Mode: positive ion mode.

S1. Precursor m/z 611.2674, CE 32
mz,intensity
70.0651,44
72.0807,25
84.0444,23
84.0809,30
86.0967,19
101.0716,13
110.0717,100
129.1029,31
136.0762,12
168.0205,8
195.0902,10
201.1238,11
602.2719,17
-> Likely formula C24H40N6O11 ([M+Na]+, ion C24H40N6NaO11+). Another ion of the same compound would help confirm this. Retention time: 287 s.

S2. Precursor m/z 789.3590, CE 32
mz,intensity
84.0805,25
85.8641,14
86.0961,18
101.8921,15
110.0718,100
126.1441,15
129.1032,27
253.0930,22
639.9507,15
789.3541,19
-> Fragments with one fitting formula: 110.0718 C5H8N3+, 86.0961 C5H12N+, 84.0805 C5H10N+. Commonly read as 110.0718 (histidine immonium), 86.0961 (leucine or isoleucine immonium), 84.0805 (lysine or pipecolate immonium), though other structures fit. Retention time: 286 s.

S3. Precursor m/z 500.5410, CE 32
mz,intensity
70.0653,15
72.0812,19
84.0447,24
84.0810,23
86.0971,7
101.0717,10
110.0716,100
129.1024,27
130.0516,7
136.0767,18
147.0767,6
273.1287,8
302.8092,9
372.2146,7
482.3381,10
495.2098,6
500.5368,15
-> Fragments with one fitting formula: 129.1024 C6H13N2O+, 110.0716 C5H8N3+, 84.0810 C5H10N+, 84.0447 C4H6NO+, 72.0812 C4H10N+. Commonly read as 110.0716 (histidine immonium), 84.0810 (lysine or pipecolate immonium), 84.0447 (glutamate or glutamine fragment), though other structures fit. The spectrum may be mixed. Retention time: 288 s.

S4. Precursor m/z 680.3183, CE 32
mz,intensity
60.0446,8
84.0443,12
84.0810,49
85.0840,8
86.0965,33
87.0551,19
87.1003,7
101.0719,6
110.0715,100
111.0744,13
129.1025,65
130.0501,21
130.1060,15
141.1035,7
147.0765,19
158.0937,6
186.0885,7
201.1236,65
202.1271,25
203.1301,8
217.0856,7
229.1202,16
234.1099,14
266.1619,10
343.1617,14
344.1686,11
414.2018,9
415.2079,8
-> Fragments with one fitting formula: 130.0501 C5H8NO3+, 129.1025 C6H13N2O+, 110.0715 C5H8N3+, 86.0965 C5H12N+, 84.0810 C5H10N+. Commonly read as 110.0715 (histidine immonium), 86.0965 (leucine or isoleucine immonium), 84.0810 (lysine or pipecolate immonium), though other structures fit. Retention time: 284 s.

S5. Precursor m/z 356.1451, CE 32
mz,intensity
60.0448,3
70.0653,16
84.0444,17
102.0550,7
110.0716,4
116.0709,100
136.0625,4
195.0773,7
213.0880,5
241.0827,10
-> Main product ions: 241.0827 C10H13N2O5+, 116.0709 C5H10NO2+, 84.0444 C4H6NO+, 70.0653 C4H8N+. Likely formula C15H21N3O7 ([M+H]+, ion C15H22N3O7+). Retention time: 277 s.
Chance of each structure: Glu-Glu-Pro, NC(CCC(=O)O)C(=O)NC(CCC(=O)O)C(=O)N1CCCC1C(=O)O as [M+H-H2O]+, p=0.18 | O=C(O)CCC(NC(=O)C1CCC(=O)N1)C(=O)N1CCCC1C(=O)O as [M+H]+ (in silico), p=0.13 | not listed, p=0.69

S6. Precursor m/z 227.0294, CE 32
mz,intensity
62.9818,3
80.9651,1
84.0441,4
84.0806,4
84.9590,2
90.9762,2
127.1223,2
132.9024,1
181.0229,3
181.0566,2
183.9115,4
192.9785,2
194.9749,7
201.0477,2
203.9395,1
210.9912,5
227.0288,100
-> Neutral losses: CH2O2 to 181.0229. Fragments with one fitting formula: 84.0441 C4H6NO+. Commonly read as 84.0441 (glutamate or glutamine fragment), though other structures fit. Retention time: 281 s.

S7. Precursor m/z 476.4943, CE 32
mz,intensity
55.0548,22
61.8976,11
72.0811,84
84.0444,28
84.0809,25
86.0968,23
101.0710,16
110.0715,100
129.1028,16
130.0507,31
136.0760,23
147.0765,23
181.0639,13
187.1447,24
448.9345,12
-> Fragments with one fitting formula: 110.0715 C5H8N3+, 86.0968 C5H12N+, 84.0809 C5H10N+, 84.0444 C4H6NO+, 72.0811 C4H10N+. Commonly read as 110.0715 (histidine immonium), 86.0968 (leucine or isoleucine immonium), 84.0809 (lysine or pipecolate immonium), though other structures fit. The spectrum may be mixed. Retention time: 275 s.

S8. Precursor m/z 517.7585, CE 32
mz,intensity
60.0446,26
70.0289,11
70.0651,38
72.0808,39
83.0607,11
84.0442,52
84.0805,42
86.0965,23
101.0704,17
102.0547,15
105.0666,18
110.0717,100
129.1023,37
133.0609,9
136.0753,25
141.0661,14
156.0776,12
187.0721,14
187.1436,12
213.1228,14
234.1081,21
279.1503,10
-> Fragments with one fitting formula: 110.0717 C5H8N3+, 84.0805 C5H10N+, 84.0442 C4H6NO+, 72.0808 C4H10N+, 70.0651 C4H8N+. Commonly read as 110.0717 (histidine immonium), 84.0805 (lysine or pipecolate immonium), 84.0442 (glutamate or glutamine fragment), though other structures fit. Retention time: 283 s.

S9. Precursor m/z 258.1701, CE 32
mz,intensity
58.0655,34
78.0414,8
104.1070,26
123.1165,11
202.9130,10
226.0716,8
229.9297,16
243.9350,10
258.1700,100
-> Fragments: 123.1165 C9H15+, 104.1070 C5H14NO+, 58.0655 C3H8N+. Best ion formula, uncertain: C13H24NO4+. Retention time: 275 s.
Chance of each structure for C13H23NO4 [M+H]+: 4-oxo-4-(2,2,6,6-tetramethylpiperidin-4-yl)oxybutanoic acid, CC1(C)CC(OC(=O)CCC(=O)O)CC(C)(C)N1, p=0.12 | not listed, p=0.88

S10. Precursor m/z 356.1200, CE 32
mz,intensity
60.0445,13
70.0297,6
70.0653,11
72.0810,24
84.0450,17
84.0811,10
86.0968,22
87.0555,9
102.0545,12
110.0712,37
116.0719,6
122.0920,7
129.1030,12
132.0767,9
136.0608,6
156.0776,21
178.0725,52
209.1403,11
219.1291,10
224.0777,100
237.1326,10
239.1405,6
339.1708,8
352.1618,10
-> Fragment formulas: 178.0725 C7H8N5O+, 110.0712 C5H8N3+, 86.0968 C5H12N+, 72.0810 C4H10N+. Likely formula C13H17N5O7 ([M+H]+, ion C13H18N5O7+). The spectrum may be mixed. Retention time: 280 s.
Chance of each structure for C13H17N5O7 [M+H]+: CC(Nc1nc(O)c2ncn(C3OC(CO)C(O)C3O)c2n1)C(=O)O, p=0.30 | CC(C(=O)O)C12N=CN(C3OC(CO)C(O)C3O)C1=NC(=N)NC2=O, p=0.04 | not listed, p=0.66

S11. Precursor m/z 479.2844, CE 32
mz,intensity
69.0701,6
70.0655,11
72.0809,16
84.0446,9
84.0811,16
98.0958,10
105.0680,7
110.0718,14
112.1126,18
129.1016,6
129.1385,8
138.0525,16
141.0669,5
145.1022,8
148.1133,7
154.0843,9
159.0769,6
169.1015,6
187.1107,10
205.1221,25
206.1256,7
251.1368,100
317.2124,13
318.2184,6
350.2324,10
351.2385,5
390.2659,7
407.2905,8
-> Composition C22H40N4NaO6+; not identified further. This scan alone may not settle the call. Retention time: 278 s.

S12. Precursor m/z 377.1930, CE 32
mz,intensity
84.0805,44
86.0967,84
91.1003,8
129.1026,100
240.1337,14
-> Tentative formulas, best first: C17H25N6O4+ 0.19. Fragments with one fitting formula: 129.1026 C6H13N2O+, 86.0967 C5H12N+, 84.0805 C5H10N+. Commonly read as 86.0967 (leucine or isoleucine immonium), 84.0805 (lysine or pipecolate immonium), though other structures fit. Retention time: 287 s.

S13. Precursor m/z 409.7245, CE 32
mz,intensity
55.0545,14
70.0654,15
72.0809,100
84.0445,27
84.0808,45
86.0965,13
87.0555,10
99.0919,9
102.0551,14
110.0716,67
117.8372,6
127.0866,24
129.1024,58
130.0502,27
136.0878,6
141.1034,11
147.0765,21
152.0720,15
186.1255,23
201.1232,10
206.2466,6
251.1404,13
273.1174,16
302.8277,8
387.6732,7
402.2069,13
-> Fragments with one fitting formula: 129.1024 C6H13N2O+, 110.0716 C5H8N3+, 84.0808 C5H10N+, 84.0445 C4H6NO+, 72.0809 C4H10N+. Commonly read as 110.0716 (histidine immonium), 84.0808 (lysine or pipecolate immonium), 84.0445 (glutamate or glutamine fragment), though other structures fit. Retention time: 284 s.

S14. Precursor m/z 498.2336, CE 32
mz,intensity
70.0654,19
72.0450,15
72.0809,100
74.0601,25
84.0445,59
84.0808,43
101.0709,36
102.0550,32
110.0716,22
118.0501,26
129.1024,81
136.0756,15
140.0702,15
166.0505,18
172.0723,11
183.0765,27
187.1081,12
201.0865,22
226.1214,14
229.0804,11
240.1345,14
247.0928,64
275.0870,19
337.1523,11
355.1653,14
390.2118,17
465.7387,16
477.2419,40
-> Fragments with one fitting formula: 129.1024 C6H13N2O+, 101.0709 C4H9N2O+, 84.0808 C5H10N+, 84.0445 C4H6NO+, 72.0809 C4H10N+. Commonly read as 84.0808 (lysine or pipecolate immonium), 84.0445 (glutamate or glutamine fragment), though other structures fit. The spectrum may be mixed. Retention time: 288 s.

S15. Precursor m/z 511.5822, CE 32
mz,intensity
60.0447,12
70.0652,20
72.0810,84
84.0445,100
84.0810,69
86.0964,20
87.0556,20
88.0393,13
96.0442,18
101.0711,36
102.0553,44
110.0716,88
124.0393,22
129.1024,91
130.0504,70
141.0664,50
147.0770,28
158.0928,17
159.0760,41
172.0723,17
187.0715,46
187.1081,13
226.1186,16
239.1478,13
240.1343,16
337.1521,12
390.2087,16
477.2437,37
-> Fragments with one fitting formula: 130.0504 C5H8NO3+, 129.1024 C6H13N2O+, 110.0716 C5H8N3+, 84.0445 C4H6NO+, 72.0810 C4H10N+. Commonly read as 110.0716 (histidine immonium), 84.0445 (glutamate or glutamine fragment), though other structures fit. The spectrum may be mixed. Retention time: 288 s.

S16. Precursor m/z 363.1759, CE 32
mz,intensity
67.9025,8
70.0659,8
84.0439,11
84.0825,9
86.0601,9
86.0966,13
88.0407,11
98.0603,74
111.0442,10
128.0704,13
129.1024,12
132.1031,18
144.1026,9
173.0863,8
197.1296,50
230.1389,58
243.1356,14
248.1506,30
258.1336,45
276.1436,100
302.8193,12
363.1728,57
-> Tentative formulas, best first: C15H27N2O8+ 0.23. Fragments with one fitting formula: 129.1024 C6H13N2O+, 128.0704 C6H10NO2+, 98.0603 C5H8NO+, 86.0966 C5H12N+, 84.0439 C4H6NO+. Retention time: 280 s.

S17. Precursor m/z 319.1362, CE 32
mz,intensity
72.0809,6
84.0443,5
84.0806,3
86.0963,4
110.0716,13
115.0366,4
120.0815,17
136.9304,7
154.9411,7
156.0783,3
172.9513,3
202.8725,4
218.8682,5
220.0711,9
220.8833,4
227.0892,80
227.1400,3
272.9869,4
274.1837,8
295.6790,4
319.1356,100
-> Fragments with one fitting formula: 110.0716 C5H8N3+, 86.0963 C5H12N+, 84.0443 C4H6NO+, 72.0809 C4H10N+. Commonly read as 110.0716 (histidine immonium), though other structures fit. Retention time: 282 s.

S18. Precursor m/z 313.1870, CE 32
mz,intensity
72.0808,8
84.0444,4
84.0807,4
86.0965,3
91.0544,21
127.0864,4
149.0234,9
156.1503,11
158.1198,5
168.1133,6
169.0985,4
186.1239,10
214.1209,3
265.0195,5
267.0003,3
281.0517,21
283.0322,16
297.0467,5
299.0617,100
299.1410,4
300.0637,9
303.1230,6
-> Fragments with one fitting formula: 168.1133 C8H14N3O+, 91.0544 C7H7+, 72.0808 C4H10N+. Commonly read as 91.0544 (benzyl or tropylium), though other structures fit. Retention time: 275 s.

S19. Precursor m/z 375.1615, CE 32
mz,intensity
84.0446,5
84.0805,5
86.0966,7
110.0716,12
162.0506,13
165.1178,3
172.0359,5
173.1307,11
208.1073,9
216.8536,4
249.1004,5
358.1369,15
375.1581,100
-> Fragments with one fitting formula: 110.0716 C5H8N3+, 86.0966 C5H12N+, 84.0805 C5H10N+, 84.0446 C4H6NO+. Commonly read as 110.0716 (histidine immonium), 86.0966 (leucine or isoleucine immonium), 84.0805 (lysine or pipecolate immonium), though other structures fit. Retention time: 275 s.

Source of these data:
Organism or sample type: Homo sapiens
Instrument: Thermo Q Exactive HF-X Orbitrap
Preparation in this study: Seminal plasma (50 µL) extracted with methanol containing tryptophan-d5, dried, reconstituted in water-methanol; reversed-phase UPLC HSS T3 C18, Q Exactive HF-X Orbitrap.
Material: seminal plasma
Birth outcome: Live birth
Clinical group: low semen quality
Sample: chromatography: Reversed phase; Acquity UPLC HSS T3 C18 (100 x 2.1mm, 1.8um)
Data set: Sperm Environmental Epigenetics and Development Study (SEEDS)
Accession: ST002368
